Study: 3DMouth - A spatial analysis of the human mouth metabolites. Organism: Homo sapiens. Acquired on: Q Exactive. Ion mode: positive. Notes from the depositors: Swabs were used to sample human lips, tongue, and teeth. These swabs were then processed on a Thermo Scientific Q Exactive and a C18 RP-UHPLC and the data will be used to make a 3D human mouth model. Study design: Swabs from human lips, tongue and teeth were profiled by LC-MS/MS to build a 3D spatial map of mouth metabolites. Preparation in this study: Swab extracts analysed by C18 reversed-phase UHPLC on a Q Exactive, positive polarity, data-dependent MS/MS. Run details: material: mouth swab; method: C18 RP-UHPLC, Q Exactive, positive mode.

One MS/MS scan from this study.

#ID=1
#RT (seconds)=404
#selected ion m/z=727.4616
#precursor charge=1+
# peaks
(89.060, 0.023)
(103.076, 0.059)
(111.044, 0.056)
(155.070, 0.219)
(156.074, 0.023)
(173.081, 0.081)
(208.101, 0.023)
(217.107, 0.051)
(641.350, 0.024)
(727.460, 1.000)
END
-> Ion C37H68NaO12+, likely [M+Na]+ of C37H68O12; structure open. (p = 0.76).
Peak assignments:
89.060: C4H9O2+
103.076: C5H11O2+
111.044: C6H7O2+
173.081: C8H13O4+
641.350: C31H54NaO12+ loss of C6H14
727.460: C37H68NaO12+ (precursor)
